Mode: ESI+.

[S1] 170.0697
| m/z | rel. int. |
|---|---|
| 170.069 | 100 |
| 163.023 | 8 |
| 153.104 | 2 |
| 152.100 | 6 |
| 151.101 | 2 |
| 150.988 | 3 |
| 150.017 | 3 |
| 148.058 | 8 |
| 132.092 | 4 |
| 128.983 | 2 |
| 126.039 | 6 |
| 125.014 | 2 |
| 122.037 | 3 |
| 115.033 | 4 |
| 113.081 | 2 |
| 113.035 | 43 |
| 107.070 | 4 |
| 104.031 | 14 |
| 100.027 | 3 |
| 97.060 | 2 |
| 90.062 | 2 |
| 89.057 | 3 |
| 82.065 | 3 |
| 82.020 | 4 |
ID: Low-mass fragments fit 107.070 C4H11O3+. No formula scored well. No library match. RT = 0.5 min

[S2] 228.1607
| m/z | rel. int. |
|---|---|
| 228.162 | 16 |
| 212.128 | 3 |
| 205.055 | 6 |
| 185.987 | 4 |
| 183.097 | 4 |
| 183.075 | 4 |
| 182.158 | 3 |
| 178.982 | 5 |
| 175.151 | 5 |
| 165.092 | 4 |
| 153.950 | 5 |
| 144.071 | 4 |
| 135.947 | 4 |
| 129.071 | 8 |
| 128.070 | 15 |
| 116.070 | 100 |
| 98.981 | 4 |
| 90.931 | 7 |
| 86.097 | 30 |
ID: Ion formula C12H22NO3+; adduct and structure open. A better scan would help confirm this. RT = 1.9 min.
Annotated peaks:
228.162 = precursor
128.070 = C6H10NO2+
116.070 = C5H10NO2+
86.097 = C5H12N+

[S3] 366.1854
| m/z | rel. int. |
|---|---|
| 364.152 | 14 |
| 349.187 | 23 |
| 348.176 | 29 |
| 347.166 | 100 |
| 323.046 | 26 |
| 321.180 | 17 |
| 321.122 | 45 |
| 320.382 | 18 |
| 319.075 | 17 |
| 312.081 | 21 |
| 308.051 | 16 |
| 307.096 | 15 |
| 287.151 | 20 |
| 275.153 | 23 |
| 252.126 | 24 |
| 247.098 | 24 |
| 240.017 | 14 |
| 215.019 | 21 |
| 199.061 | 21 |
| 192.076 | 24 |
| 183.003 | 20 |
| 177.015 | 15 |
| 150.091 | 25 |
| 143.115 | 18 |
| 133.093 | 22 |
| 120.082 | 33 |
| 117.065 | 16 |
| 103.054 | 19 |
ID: Low-mass fragments fit 117.065 C4H9N2O2+, 103.054 C8H7+. No formula scored well. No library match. RT = 2.2 min

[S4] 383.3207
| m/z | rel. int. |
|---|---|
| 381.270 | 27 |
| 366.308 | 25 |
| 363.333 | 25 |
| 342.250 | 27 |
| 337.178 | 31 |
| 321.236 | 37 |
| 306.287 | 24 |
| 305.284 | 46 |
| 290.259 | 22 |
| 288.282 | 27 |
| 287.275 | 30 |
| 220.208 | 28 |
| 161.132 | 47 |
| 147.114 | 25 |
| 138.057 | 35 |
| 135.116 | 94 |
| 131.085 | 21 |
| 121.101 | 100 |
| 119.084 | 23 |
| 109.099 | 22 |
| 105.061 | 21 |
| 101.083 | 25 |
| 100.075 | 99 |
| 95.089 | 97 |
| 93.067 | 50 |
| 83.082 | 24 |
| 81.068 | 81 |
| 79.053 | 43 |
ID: Low-mass fragments fit 161.132 C12H17+, 135.116 C10H15+, 131.085 C10H11+, 121.101 C9H13+, 119.084 C9H11+. No formula scored well. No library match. RT = 7.0 min

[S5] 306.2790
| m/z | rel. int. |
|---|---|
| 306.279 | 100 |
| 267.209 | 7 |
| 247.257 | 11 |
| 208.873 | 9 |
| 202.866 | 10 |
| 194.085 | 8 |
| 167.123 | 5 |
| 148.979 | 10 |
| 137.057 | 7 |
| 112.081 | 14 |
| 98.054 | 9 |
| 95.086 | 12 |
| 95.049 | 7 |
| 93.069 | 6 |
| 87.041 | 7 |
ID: Tentative composition C20H36NO+. RT = 7.6 min

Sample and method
Organism or sample type: Homo sapiens
Mass spectrometer: maXis impact HD
Preparation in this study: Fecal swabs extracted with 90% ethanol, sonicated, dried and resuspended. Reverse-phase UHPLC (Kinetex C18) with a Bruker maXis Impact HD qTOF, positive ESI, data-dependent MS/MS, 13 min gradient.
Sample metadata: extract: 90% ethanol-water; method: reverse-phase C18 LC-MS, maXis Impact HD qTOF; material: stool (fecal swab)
Study: American Gut Phase 1 - Metabolomics
